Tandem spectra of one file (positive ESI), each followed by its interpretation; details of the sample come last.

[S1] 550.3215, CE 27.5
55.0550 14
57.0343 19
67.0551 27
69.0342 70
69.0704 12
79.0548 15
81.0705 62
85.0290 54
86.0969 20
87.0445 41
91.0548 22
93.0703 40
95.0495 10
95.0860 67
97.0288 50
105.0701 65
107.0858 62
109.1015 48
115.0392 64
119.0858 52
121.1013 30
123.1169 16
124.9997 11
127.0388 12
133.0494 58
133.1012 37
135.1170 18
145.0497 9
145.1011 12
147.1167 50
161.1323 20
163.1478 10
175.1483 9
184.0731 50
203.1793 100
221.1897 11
Fragments with one fitting formula: 163.1478 C12H19+, 161.1323 C12H17+, 147.1167 C11H15+, 145.1011 C11H13+, 145.0497 C6H9O4+, 135.1170 C10H15+, 133.1012 C10H13+, 133.0494 C5H9O4+, 127.0388 C6H7O3+, 123.1169 C9H15+, 121.1013 C9H13+, 119.0858 C9H11+, 115.0392 C5H7O3+, 109.1015 C8H13+, 107.0858 C8H11+, 105.0701 C8H9+, 97.0288 C5H5O2+, 95.0860 C7H11+, 95.0495 C6H7O+, 93.0703 C7H9+, 91.0548 C7H7+, 87.0445 C4H7O2+, 86.0969 C5H12N+, 85.0290 C4H5O2+, 79.0548 C6H7+, 69.0704 C5H9+.

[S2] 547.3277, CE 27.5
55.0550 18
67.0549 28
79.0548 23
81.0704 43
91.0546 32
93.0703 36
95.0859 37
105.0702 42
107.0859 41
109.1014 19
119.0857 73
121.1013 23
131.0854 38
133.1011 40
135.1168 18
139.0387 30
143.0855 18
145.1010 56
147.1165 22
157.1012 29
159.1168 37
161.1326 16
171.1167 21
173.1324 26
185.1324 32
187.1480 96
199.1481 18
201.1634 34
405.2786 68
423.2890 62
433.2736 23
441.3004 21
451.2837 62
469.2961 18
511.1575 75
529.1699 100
Fragments with one fitting formula: 173.1324 C13H17+, 171.1167 C13H15+, 161.1326 C12H17+, 159.1168 C12H15+, 157.1012 C12H13+, 147.1165 C11H15+, 145.1010 C11H13+, 143.0855 C11H11+, 139.0387 C7H7O3+, 135.1168 C10H15+, 133.1011 C10H13+, 131.0854 C10H11+, 121.1013 C9H13+, 119.0857 C9H11+, 109.1014 C8H13+, 107.0859 C8H11+, 105.0702 C8H9+, 95.0859 C7H11+, 93.0703 C7H9+, 91.0546 C7H7+, 81.0704 C6H9+, 79.0548 C6H7+.

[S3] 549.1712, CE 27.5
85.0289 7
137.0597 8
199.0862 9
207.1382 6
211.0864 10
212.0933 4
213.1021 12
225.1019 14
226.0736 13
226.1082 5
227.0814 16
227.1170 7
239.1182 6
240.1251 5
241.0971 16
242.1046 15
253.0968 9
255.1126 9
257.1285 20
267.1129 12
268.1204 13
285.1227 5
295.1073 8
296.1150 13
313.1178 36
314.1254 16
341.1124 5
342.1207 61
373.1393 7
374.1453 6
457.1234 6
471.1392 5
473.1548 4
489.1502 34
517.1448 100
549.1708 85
Neutral losses: CH4O to 517.1448, C2H4O2 to 489.1502. Tentative formulas, best first: C25H29N2O12+ (score 0.55, explains 100%). Assuming C25H29N2O12+: main product ions: 517.1448 C24H25N2O11+, 489.1502 C23H25N2O10+, 471.1392 C23H23N2O9+, 457.1234 C22H21N2O9+, 374.1453 C16H24NO9+, 373.1393 C19H21N2O6+, 341.1124 C18H17N2O5+, 313.1178 C17H17N2O4+, 295.1073 C17H15N2O3+, 285.1227 C16H17N2O3+, 267.1129 C16H15N2O2+, 257.1285 C15H17N2O2+, 255.1126 C15H15N2O2+, 253.0968 C15H13N2O2+, 241.0971 C14H13N2O2+, 239.1182 C15H15N2O+, 227.0814 C13H11N2O2+, 225.1019 C14H13N2O+, 213.1021 C13H13N2O+, 211.0864 C13H11N2O+, 207.1382 C13H19O2+, 199.0862 C12H11N2O+, 137.0597 C8H9O2+, 85.0289 C4H5O2+.

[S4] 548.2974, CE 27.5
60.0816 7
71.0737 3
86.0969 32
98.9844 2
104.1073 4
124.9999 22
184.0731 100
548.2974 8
Tentative formulas, best first: C26H47NO9P+ (score 0.82, explains 85%); C31H43NNaO6+ (score 0.14, explains 85%). Top candidate: [M+H]+ of C26H46NO9P. Assuming C26H47NO9P+: peaks explained: 184.0731 C5H15NO4P+, 124.9999 C2H6O4P+, 104.1073 C5H14NO+, 86.0969 C5H12N+, 60.0816 C3H10N+.

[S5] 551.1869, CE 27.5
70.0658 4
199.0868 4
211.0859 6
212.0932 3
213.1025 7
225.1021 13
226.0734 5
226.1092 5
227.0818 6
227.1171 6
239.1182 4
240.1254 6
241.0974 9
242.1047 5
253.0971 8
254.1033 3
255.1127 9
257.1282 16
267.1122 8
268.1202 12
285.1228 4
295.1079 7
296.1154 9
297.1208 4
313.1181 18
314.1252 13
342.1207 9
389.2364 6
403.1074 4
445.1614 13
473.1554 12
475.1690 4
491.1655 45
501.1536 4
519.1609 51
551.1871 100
Neutral losses: CH4O to 519.1609, C2H4O2 to 491.1655, C12H20O10 to 227.0818. Tentative formulas, best first: C25H31N2O12+ (score 0.56, explains 93%). Assuming C25H31N2O12+: peaks explained: 519.1609 C24H27N2O11+, 491.1655 C23H27N2O10+, 473.1554 C23H25N2O9+, 445.1614 C22H25N2O8+, 313.1181 C17H17N2O4+, 295.1079 C17H15N2O3+, 285.1228 C16H17N2O3+, 267.1122 C16H15N2O2+, 257.1282 C15H17N2O2+, 255.1127 C15H15N2O2+, 253.0971 C15H13N2O2+, 241.0974 C14H13N2O2+, 239.1182 C15H15N2O+, 227.1171 C14H15N2O+, 227.0818 C13H11N2O2+, 225.1021 C14H13N2O+, 213.1025 C13H13N2O+, 211.0859 C13H11N2O+, 199.0868 C12H11N2O+, 70.0658 C4H8N+.

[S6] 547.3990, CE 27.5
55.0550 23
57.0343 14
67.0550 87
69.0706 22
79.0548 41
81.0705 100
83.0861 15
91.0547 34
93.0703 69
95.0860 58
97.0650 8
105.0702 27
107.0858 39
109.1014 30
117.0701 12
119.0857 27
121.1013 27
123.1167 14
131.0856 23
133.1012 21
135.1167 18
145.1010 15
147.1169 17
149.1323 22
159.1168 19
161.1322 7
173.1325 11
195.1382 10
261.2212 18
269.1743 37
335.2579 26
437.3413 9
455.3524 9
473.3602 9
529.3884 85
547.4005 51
Best ion formula, uncertain: C33H55O6+.
Peak formulas, by exact mass: m/z 547.4005 precursor | m/z 529.3884 C33H53O5+ loss of H2O | m/z 455.3524 C30H47O3+ loss of C3H8O3 | m/z 437.3413 C30H45O2+ | m/z 335.2579 C21H35O3+ | m/z 269.1743 C15H25O4+ | m/z 261.2212 C18H29O+ | m/z 195.1382 C12H19O2+ | m/z 173.1325 C13H17+ | m/z 161.1322 C12H17+ | m/z 159.1168 C12H15+ | m/z 149.1323 C11H17+ | m/z 147.1169 C11H15+ | m/z 145.1010 C11H13+ | m/z 135.1167 C10H15+ | m/z 133.1012 C10H13+ | m/z 131.0856 C10H11+ | m/z 123.1167 C9H15+ | m/z 121.1013 C9H13+ | m/z 119.0857 C9H11+ | m/z 117.0701 C9H9+ | m/z 109.1014 C8H13+ | m/z 107.0858 C8H11+ | m/z 105.0702 C8H9+ | m/z 97.0650 C6H9O+ | m/z 95.0860 C7H11+ | m/z 93.0703 C7H9+ | m/z 91.0547 C7H7+ | m/z 83.0861 C6H11+ | m/z 81.0705 C6H9+ | m/z 79.0548 C6H7+ | m/z 69.0706 C5H9+ | m/z 67.0550 C5H7+ | m/z 57.0343 C3H5O+ | m/z 55.0550 C4H7+

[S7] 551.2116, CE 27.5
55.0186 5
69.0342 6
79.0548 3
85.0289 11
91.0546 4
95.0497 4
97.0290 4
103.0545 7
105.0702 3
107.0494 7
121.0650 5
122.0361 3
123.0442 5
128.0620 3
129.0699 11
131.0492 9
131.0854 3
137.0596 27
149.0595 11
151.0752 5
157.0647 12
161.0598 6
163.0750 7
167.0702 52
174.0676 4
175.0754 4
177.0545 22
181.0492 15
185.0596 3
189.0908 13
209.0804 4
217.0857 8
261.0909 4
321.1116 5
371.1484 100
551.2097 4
Ion C27H35O12+, likely [M+H]+ of C27H34O12; structure open.
Peak formulas, by exact mass: m/z 551.2097 precursor | m/z 371.1484 C21H23O6+ | m/z 261.0909 C18H13O2+ | m/z 217.0857 C13H13O3+ | m/z 209.0804 C11H13O4+ | m/z 189.0908 C12H13O2+ | m/z 181.0492 C9H9O4+ | m/z 177.0545 C10H9O3+ | m/z 167.0702 C9H11O3+ | m/z 163.0750 C10H11O2+ | m/z 161.0598 C10H9O2+ | m/z 157.0647 C11H9O+ | m/z 151.0752 C9H11O2+ | m/z 149.0595 C9H9O2+ | m/z 137.0596 C8H9O2+ | m/z 131.0492 C9H7O+ | m/z 129.0699 C10H9+ | m/z 123.0442 C7H7O2+ | m/z 121.0650 C8H9O+ | m/z 107.0494 C7H7O+ | m/z 103.0545 C8H7+ | m/z 91.0546 C7H7+ | m/z 85.0289 C4H5O2+ | m/z 69.0342 C4H5O+ | m/z 55.0186 C3H3O+
Chance of each structure for C27H34O12 [M+H]+: COc1cc(CC2COC(=O)C2Cc2cc(OC)c(O)c(OC)c2)ccc1OC1OC(CO)C(O)C(O)C1O (in silico), p=0.06 | COc1cc(CC2COC(=O)C2Cc2cc(OC)c(OC3OC(CO)C(O)C(O)C3O)c(OC)c2)ccc1O (in silico), p=0.04 | not listed, p=0.90

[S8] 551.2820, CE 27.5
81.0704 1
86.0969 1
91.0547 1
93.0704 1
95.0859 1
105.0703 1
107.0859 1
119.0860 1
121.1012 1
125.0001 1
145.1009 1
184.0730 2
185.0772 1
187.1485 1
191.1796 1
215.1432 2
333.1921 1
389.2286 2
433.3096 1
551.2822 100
Neutral losses: C6H10O5 to 389.2286. Fragments with one fitting formula: 145.1009 C11H13+, 121.1012 C9H13+, 119.0860 C9H11+, 107.0859 C8H11+, 105.0703 C8H9+, 95.0859 C7H11+, 93.0704 C7H9+, 91.0547 C7H7+, 86.0969 C5H12N+, 81.0704 C6H9+.
